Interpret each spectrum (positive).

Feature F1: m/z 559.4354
trace (0-10%) at m/z 193.1195 / 218.9335 / 226.9476 / 261.1402 / 261.1631 / 267.2653 / 300.9124 / 301.1820 / 303.1883 / 304.1886 / 315.3031 / 369.0943 / 437.3806 / 466.7596 / 495.4210 [C32H56NaO2+] / 556.3979.
minor (10-30%) at m/z 276.1644 / 557.4199.
dominant (70-100%) at m/z 275.1629 / 559.4331 [C33H60NaO5+ precursor].
Interpretation: Ion formula probably C33H60NaO5+. (p = 0.77). Eluted at 9.2 min.

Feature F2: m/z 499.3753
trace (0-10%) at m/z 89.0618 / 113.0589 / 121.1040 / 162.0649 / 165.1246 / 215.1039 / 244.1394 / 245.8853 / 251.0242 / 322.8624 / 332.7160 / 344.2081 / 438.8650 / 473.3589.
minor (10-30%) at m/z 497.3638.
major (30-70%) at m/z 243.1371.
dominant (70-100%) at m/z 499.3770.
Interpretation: Ranked ion formulas (unconfirmed): C27H51N2O6+, score 0.14. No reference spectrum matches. Eluted at 8.7 min.

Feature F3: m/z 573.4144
trace (0-10%) at m/z 175.1113 / 181.0813 / 181.1953 [C13H25+] / 223.1655 [C12H24NaO2+] / 245.1458 / 263.1599 [C14H24NaO3+] / 267.1683 / 289.1390 [C15H22NaO4+] / 317.1296 / 319.1851 [C17H28NaO4+] / 329.2406 / 345.2308 [C18H33O6+] / 459.3357 / 510.3366 / 522.4584 / 539.2331 / 541.4081 / 571.4879.
minor (10-30%) at m/z 318.1730.
major (30-70%) at m/z 317.1707 [C17H26NaO4+] / 571.3926.
dominant (70-100%) at m/z 573.4103 [C33H58NaO6+ precursor].
Interpretation: C33H58NaO6+; most likely C33H58O6 as [M+Na]+. No structure assigned. A better scan would help confirm this. (p = 0.73). Eluted at 8.6 min.

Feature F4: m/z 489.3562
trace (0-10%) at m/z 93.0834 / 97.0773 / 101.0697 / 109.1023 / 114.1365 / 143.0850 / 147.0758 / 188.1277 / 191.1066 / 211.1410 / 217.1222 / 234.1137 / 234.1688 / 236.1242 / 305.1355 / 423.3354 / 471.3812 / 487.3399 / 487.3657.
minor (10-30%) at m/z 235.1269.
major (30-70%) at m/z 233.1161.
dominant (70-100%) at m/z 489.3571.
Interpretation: Fragments with one fitting formula: 109.1023 C8H13+, 101.0697 C4H9N2O+. Formula: undetermined. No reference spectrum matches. Eluted at 8.4 min.

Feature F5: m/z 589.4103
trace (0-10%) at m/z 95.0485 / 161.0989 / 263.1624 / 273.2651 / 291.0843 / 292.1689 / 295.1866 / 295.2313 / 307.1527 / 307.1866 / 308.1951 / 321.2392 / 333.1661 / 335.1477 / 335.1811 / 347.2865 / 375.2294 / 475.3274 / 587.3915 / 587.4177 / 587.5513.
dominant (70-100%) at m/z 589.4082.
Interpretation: Formula: undetermined. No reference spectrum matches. Eluted at 8.4 min.

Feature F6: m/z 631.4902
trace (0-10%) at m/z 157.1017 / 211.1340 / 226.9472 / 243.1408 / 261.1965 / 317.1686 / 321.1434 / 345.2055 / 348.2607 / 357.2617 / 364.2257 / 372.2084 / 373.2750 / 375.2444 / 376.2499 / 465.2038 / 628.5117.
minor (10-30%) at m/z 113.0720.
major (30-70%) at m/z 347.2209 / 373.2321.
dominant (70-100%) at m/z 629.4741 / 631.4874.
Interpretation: Fragments with one fitting formula: 113.0720 C5H9N2O+. Formula: undetermined. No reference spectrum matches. Eluted at 9.2 min.

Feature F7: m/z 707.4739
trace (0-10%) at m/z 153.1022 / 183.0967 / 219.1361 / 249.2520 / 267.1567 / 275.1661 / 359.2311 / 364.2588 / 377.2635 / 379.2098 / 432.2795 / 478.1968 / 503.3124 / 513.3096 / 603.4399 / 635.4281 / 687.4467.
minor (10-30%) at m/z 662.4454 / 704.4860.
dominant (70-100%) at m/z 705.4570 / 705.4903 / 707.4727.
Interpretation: Ranked ion formulas (unconfirmed): C41H63N4O6+, score 0.12. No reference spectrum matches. Eluted at 8.3 min.

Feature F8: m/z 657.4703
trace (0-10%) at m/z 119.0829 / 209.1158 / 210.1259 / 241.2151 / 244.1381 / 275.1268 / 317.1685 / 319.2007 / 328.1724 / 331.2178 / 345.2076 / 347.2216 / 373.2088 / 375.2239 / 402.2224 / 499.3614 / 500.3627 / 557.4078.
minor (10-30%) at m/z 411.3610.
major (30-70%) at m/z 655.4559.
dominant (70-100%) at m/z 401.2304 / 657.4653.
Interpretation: Ranked ion formulas (unconfirmed): C35H65N2O9+, score 0.20. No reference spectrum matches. Eluted at 9.0 min.

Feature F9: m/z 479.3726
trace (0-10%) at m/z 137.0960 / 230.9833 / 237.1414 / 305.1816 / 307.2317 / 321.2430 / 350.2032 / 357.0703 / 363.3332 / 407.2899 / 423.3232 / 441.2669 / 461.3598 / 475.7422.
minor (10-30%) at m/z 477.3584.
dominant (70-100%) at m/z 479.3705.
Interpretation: Precursor loses H2O to 461.3598. Ranked ion formulas (unconfirmed): C24H51N2O7+, score 0.09. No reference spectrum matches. Eluted at 8.7 min.

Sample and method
Mass spectrometer: maXis
Run type: blank
Method: C18 reverse phase, ESI positive, maXis
Title: Shiseido skin samples
